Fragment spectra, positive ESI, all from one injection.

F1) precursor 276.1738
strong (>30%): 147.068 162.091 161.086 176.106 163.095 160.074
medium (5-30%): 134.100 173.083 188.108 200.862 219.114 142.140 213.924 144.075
[M+H]+ of C15H21N3O2; best candidate, uncertain: Physostigmine, CNC(=O)Oc1ccc2c(c1)C1(C)CCN(C)C1N2C. Much of the strong signal is not assigned to this ion. RT = 176 s

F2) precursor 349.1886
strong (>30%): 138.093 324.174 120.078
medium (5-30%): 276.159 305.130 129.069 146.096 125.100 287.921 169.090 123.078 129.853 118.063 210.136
Best ion formula, uncertain: C20H26N2NaO2+. This ion alone may not settle the call. RT = 179 s

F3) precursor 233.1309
strong (>30%): 161.083 176.105 [C11H14NO+ (C2H3NO lost)]
medium (5-30%): 160.075 [C10H10NO+ (C3H7NO lost)] 132.076 148.110 146.061 [C9H8NO+ (C4H9NO lost)] 110.967 177.113 202.102 162.076 115.034 172.100 173.078 133.059
Tentatively Aminoglutethimide, CCC1(c2ccc(N)cc2)CCC(=O)NC1=O or a related isomer (C13H16N2O2, [M+H]+). A better scan would help confirm this. Estimated probability 0.58. RT = 182 s.
Possible structures for C13H16N2O2 [M+H]+ (probability): Aminoglutethimide, CCC1(c2ccc(N)cc2)CCC(=O)NC1=O (31%); 3-(3-aminophenyl)-3-ethylpiperidine-2,6-dione, CCC1(c2cccc(N)c2)CCC(=O)NC1=O (3%); something else (66%)

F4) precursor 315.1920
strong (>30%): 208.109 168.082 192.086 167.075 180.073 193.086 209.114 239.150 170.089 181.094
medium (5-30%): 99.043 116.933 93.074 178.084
[M+H]+ of C19H26N2S; best candidate, uncertain: pergolide, CCCN1CC(CSC)CC2c3cccc4[nH]cc(c34)CC21. Much of the strong signal is not assigned to this ion. RT = 198 s

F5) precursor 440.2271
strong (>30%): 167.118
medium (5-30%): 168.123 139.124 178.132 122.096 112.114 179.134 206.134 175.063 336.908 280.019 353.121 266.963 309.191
Tentatively quinapril, CCOC(=O)C(CCc1ccccc1)NC(C)C(=O)N1Cc2ccccc2CC1C(=O)O or a related isomer (C25H30N2O5, [M+H]+). The selected precursor is its M+1 isotope peak. Estimated probability 0.55. RT = 263 s

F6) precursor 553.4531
strong (>30%): 181.051 [C9H9O4+] 109.066 [C7H9O+]
medium (5-30%): 153.054 [C8H9O3+] 182.050 551.395 125.060 [C7H9O2+] 550.635 137.063 314.172 199.062 107.046 148.985 138.071 551.347
Best ion formula, uncertain: C33H61O6+. This ion alone may not settle the call. Estimated probability 0.54. RT = 514 s

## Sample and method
Acquired on: maXis
Extract: methanol
Run type: standard
Dose: 10 µM
Dataset: NIH Pharmacologically Active Library
Accession: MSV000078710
